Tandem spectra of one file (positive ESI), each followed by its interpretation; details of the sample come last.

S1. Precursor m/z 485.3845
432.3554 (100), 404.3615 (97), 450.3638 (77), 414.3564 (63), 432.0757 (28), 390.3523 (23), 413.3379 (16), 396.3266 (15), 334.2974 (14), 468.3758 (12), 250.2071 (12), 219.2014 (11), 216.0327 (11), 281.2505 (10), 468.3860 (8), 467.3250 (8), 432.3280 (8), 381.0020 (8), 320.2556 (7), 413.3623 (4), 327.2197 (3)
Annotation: Ion formula probably C28H53O6+. Another ion of the same compound would help confirm this. Elutes at 1.0 min.

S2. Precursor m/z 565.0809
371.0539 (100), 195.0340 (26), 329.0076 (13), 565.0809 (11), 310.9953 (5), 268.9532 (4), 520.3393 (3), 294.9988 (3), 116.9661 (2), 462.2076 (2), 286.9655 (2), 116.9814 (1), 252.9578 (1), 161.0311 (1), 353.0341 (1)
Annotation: Formula candidates: C16H27N2O16P2+, score 0.12. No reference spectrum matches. Elutes at 1.4 min.

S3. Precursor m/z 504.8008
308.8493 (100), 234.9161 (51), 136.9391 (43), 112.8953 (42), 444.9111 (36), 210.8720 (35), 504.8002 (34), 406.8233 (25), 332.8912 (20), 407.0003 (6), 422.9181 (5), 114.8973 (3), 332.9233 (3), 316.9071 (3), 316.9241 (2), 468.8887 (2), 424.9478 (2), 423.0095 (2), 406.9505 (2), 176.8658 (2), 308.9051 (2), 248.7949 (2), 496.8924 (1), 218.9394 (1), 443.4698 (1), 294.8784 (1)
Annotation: Likely inorganic or metal-containing ion. Estimated probability 0.80. Elutes at 0.4 min.

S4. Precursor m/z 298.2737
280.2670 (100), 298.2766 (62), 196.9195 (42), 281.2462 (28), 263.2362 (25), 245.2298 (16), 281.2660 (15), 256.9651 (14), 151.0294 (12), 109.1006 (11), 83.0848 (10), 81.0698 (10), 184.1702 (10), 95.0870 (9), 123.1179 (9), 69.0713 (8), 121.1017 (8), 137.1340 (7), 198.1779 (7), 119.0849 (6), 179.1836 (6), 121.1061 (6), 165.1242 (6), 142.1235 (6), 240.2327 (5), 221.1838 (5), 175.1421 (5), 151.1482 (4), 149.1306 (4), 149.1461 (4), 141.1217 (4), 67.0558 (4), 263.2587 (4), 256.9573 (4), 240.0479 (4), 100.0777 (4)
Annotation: Ion formula C18H36NO2+; adduct and structure open. Elutes at 1.3 min.

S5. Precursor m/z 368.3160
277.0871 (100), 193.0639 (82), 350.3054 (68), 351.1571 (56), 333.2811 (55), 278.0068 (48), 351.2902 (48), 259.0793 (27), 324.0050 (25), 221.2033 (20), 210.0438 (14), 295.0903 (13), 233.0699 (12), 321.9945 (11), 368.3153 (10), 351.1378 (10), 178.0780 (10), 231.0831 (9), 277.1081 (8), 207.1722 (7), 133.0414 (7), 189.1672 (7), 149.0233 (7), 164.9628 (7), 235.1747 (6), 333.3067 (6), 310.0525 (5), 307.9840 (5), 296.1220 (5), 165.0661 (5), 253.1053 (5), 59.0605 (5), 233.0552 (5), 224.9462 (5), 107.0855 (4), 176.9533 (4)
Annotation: Ion formula probably C22H42NO3+. Elutes at 1.0 min.

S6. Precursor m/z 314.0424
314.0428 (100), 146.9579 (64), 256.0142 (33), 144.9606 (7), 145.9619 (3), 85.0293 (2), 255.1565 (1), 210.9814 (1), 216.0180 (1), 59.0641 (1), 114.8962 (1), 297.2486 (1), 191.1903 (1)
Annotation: Likely inorganic or metal-containing ion. Estimated probability 0.80. Elutes at 0.5 min.

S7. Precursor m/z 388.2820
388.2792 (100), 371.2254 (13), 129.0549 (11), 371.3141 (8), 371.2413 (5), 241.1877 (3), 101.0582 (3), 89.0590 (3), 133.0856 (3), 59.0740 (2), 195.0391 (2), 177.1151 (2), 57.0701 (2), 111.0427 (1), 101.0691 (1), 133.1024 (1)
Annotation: By mass alone: 133.1024 C10H13+, 89.0590 C4H9O2+, 57.0701 C4H9+. Formula: undetermined. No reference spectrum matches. Elutes at 1.3 min.

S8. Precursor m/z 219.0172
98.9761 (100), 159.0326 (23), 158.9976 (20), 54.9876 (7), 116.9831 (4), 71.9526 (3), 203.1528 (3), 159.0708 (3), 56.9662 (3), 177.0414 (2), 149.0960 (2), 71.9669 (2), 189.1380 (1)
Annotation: Likely metal adduct ion. Estimated probability 0.66. Elutes at 1.1 min.

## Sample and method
Organism: Homo sapiens
Sample metadata: clinical group: bipolar disorder (type I); material: fasted plasma; method: positive mode QTOF
Data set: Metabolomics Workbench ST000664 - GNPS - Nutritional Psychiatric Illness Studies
